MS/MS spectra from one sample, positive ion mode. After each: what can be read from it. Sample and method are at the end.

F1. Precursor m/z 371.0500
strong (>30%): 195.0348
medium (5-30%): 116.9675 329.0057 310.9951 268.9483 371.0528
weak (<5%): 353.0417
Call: Formula candidates: C15H16FN2O4S2+, score 0.36. tR 14.6 min.

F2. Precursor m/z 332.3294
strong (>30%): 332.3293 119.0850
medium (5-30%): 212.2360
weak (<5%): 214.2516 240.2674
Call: [M]+ of C23H42N; a weak lead is dodecyl-[(4-ethylphenyl)methyl]-dimethylazanium, CCCCCCCCCCCC[N+](C)(C)Cc1ccc(CC)cc1 or something close to it. Class: Benzene and substituted derivatives. tR 14.6 min.
Candidates for C23H42N [M]+, with the chance of each: dodecyl-[(4-ethylphenyl)methyl]-dimethylazanium, CCCCCCCCCCCC[N+](C)(C)Cc1ccc(CC)cc1 (42%); not listed (58%)
Fragment ions: 332.3293: C23H42N+ (precursor); 212.2360: C14H30N+ (loss of C9H12); 119.0850: C9H11+

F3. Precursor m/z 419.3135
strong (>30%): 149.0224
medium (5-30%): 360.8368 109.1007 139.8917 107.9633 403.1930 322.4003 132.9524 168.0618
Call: Likely formula C26H42O4 ([M+H]+, ion C26H43O4+). tR 14.7 min.
Candidates for C26H42O4 [M+H]+, with the chance of each: Diisononyl phthalate, CC(C)CCCCCCOC(=O)c1ccccc1C(=O)OCCCCCCC(C)C (30%); Octyl decyl phthalate, CCCCCCCCCCOC(=O)c1ccccc1C(=O)OCCCCCCCC (4%); not listed (66%)
Fragment ions: 149.0224: C8H5O3+; 109.1007: C8H13+

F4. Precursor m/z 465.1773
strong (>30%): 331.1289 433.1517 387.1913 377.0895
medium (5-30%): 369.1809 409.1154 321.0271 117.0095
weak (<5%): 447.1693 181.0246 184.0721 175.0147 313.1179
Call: Losses from the precursor: CH4O to 433.1517, C4H8 to 409.1154. Formula candidates: C20H35O8P2+, score 0.58. Top candidate: [M+H]+ of C20H34O8P2. Assuming C20H35O8P2+: peaks explained: 447.1693 C20H33O7P2+, 433.1517 C19H31O7P2+, 409.1154 C16H27O8P2+, 377.0895 C15H23O7P2+, 369.1809 C19H30O5P+, 321.0271 C11H15O7P2+, 181.0246 C5H10O5P+. tR 15.3 min.

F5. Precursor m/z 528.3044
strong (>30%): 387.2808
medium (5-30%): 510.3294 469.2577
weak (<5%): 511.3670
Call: Likely the lipid LPE 22:5 (C27H46NO7P, [M+H]+). tR 15.4 min.
Fragment ions: 469.2577: C24H40NO6P+•

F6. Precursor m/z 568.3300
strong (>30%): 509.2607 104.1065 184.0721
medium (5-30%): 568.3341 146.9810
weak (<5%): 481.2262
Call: Likely formula C28H52NO7P ([M+Na]+, ion C28H52NNaO7P+). tR 15.6 min.
Fragment ions: 568.3341: C28H52NNaO7P+ (precursor); 509.2607: C25H43NaO7P+ (loss of C3H9N); 146.9810: C2H5NaO4P+; 104.1065: C5H14NO+

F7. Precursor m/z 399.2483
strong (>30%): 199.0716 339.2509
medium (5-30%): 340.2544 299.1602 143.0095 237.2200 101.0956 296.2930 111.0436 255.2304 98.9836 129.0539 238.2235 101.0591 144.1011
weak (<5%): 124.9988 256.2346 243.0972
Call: [M+H]+ of C18H39O7P; probably Tri(butoxyethyl)phosphate, CCCCOCCOP(=O)(OCCOCCCC)OCCOCCCC or a near isomer. tR 15.7 min.
Candidates for C18H39O7P [M+H]+, with the chance of each: Tri(butoxyethyl)phosphate, CCCCOCCOP(=O)(OCCOCCCC)OCCOCCCC (43%); not listed (57%)
Fragment ions: 299.1602: C12H28O6P+ (loss of C6H12O); 255.2304: C16H31O2+ (loss of C2H9O5P); 237.2200: C16H29O+ (loss of C2H11O6P); 199.0716: C6H16O5P+; 143.0095: C2H8O5P+; 129.0539: C6H9O3+; 124.9988: C2H6O4P+; 111.0436: C6H7O2+; 101.0956: C6H13O+; 101.0591: C5H9O2+; 98.9836: H4O4P+

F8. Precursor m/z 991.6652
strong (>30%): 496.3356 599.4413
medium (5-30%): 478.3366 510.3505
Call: Ion formula C48H101N2O14P2+; adduct and structure open. This scan alone may not settle the call. tR 16.1 min.
Fragment ions: 478.3366: C24H48NO8+

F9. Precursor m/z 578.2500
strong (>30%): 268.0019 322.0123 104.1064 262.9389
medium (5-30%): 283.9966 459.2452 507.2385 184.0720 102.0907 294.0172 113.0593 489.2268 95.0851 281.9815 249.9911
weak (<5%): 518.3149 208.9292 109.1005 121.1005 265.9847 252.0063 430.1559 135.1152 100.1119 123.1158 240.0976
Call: Small ions: 113.0593 C6H9O2+, 104.1064 C5H14NO+, 102.0907 C5H12NO+, 95.0851 C7H11+. tR 16.1 min.

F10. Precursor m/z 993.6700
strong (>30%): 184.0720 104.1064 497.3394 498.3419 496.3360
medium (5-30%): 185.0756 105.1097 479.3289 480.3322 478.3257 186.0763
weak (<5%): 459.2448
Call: Ion formula probably C48H101N2O14P2+. What was isolated is the M+2 isotope of that ion. tR 16.2 min.

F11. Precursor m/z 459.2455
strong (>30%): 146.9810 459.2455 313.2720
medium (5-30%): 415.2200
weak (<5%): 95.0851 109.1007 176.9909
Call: [M+Na]+ of C21H41O7P; a weak lead is C=COP(=O)(O)OCC(O)COC(=O)CCCCCCCCCCCCCCC or something close to it. Class: Glycerophospholipids. tR 16.2 min.
Candidates for C21H41O7P [M+Na]+, with the chance of each: C=COP(=O)(O)OCC(O)COC(=O)CCCCCCCCCCCCCCC (25%); CCCCCCCCCCCCCCCC(=O)OCC(O)COP1(=O)OCCO1 (in silico) (10%); not listed (65%)
Fragment ions: 459.2455: C21H41NaO7P+ (precursor); 415.2200: C19H37NaO6P+ (loss of C2H4O); 313.2720: C19H37O3+ (loss of C2H4NaO4P); 176.9909: C3H7NaO5P+; 146.9810: C2H5NaO4P+; 109.1007: C8H13+; 95.0851: C7H11+

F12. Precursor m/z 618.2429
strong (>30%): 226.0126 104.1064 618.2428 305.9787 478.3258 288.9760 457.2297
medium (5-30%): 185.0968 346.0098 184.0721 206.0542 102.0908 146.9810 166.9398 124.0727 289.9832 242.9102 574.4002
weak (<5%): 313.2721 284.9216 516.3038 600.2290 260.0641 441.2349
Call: Small ions: 104.1064 C5H14NO+, 102.0908 C5H12NO+. tR 16.3 min.

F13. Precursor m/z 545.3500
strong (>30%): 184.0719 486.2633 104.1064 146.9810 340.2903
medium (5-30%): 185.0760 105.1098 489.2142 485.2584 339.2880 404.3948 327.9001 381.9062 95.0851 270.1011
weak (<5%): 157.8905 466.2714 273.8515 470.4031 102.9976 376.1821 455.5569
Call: Small ions: 104.1064 C5H14NO+, 95.0851 C7H11+. tR 16.7 min.

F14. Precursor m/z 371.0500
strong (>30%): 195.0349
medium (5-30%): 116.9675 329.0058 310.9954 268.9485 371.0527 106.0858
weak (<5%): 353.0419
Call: Likely metal adduct ion. This scan alone may not settle the call. tR 16.7 min.

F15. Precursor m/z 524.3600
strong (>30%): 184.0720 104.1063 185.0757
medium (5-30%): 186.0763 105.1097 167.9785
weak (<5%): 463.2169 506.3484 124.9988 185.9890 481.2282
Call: Ion formula probably C26H53NO7P+. What was isolated is the M+2 isotope of that ion. tR 16.9 min.

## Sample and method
Organism: Mus musculus
MS platform: LTQ Orbitrap Velos
Time: 1 days
Material: lung
Method: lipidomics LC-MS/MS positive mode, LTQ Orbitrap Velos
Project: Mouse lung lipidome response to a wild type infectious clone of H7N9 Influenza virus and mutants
